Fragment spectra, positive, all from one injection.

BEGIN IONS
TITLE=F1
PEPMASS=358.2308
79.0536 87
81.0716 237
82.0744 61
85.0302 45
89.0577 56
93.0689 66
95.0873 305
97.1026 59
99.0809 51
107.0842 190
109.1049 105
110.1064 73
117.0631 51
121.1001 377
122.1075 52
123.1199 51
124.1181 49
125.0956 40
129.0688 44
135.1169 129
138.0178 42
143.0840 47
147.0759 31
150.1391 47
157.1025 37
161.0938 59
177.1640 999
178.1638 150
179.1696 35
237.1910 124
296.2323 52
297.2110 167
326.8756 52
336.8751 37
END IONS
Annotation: By mass alone: 135.1169 C10H15+, 121.1001 C9H13+, 99.0809 C6H11O+, 93.0689 C7H9+, 79.0536 C6H7+. No confident formula. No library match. tR 5.7 min.

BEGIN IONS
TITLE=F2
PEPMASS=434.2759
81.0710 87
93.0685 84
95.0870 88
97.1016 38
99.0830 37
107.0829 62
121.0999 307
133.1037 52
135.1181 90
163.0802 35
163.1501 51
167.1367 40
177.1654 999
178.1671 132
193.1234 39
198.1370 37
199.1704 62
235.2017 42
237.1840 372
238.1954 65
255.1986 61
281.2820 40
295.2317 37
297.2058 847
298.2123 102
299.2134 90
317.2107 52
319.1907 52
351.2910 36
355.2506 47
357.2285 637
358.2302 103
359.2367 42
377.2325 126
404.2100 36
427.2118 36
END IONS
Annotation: C21H40NO8+; most likely C21H36O8 as [M+NH4]+. No structure assigned. A better scan would help confirm this. tR 5.7 min.
Peak formulas, by exact mass: 121.0999: C9H13+; 237.1840: C15H25O2+; 281.2820: C19H37O+; 297.2058: C17H29O4+; 317.2107: C20H29O3+; 319.1907: C19H27O4+; 357.2285: C19H33O6+
Structure candidates for C21H36O8 [M+NH4]+, most likely first: CC(=CCCC(C)OC1OC(CO)C(O)C(O)C1O)CCC1CC(=O)OC1(C)C, p=0.12; something else, p=0.88

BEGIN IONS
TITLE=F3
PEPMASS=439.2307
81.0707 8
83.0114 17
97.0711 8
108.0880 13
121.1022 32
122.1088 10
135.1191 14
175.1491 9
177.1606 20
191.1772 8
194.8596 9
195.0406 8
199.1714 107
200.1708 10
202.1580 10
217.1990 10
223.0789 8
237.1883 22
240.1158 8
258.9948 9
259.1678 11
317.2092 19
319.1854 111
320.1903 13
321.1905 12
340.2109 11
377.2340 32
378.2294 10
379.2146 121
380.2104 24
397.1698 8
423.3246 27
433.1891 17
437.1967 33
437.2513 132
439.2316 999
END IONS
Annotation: Best ion formula, uncertain: C21H36NaO8+. A better scan would help confirm this. tR 5.7 min.

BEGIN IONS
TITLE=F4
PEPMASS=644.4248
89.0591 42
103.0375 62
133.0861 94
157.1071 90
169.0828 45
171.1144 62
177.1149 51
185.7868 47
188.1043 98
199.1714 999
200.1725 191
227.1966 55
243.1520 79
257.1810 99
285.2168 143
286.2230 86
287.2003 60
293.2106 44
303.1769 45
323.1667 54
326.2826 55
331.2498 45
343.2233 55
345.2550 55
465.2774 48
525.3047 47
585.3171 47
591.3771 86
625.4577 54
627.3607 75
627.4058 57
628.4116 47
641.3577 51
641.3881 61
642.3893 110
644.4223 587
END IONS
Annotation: Best ion formula, uncertain: C30H62NO13+. A better scan would help confirm this. Much of the strong signal is not assigned to this ion. tR 5.7 min.

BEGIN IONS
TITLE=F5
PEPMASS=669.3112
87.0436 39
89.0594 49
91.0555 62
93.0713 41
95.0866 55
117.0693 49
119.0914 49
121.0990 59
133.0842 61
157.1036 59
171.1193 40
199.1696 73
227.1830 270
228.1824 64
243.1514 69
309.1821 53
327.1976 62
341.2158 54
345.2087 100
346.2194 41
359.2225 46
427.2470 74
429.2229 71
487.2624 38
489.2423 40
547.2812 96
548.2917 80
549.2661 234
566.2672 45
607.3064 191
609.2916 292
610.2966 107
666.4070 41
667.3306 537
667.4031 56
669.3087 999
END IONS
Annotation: Best ion formula, uncertain: C31H50NaO14+. A better scan would help confirm this. tR 5.7 min.

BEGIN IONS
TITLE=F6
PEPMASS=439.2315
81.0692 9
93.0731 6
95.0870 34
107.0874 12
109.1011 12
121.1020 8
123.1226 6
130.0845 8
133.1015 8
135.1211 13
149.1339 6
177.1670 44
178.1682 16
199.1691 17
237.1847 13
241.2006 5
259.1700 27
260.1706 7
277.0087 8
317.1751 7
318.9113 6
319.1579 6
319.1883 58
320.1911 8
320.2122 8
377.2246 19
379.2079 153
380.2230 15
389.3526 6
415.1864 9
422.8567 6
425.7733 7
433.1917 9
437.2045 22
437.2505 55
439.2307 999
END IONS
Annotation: The ion is C21H36NaO8+. A better scan would help confirm this. tR 5.7 min.
Peak formulas, by exact mass: 81.0692: C6H9+; 109.1011: C8H13+; 121.1020: C9H13+; 199.1691: C12H23O2+; 237.1847: C15H25O2+; 317.1751: C19H25O4+; 379.2079: C19H32NaO6+; 439.2307: precursor

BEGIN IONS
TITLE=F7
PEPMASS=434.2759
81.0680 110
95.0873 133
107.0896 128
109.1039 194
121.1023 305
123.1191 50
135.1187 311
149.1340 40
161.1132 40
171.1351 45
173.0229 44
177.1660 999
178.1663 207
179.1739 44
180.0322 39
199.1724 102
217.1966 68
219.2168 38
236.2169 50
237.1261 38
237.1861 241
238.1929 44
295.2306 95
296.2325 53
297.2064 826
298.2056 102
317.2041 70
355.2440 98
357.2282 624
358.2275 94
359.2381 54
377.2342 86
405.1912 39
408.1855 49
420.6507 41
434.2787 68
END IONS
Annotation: The ion is C21H40NO8+. A better scan would help confirm this. Much of the strong signal is not assigned to this ion. tR 5.7 min.

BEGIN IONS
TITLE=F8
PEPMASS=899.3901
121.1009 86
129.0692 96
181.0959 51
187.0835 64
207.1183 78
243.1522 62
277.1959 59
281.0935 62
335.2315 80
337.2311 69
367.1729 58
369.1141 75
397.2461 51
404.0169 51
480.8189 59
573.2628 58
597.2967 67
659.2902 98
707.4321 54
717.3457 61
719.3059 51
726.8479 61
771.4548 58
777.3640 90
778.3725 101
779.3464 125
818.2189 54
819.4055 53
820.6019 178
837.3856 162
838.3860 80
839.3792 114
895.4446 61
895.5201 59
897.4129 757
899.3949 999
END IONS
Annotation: By mass alone: 129.0692 C10H9+, 121.1009 C9H13+. No confident formula. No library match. tR 5.7 min.

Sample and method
Species: Homo sapiens
Acquired on: maXis
Study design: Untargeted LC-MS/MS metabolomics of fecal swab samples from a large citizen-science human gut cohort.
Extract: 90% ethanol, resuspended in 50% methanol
Material: feces
Clinical group: unhealthy (not otherwise specified)
Project: AmericanGut3K dataset
Repository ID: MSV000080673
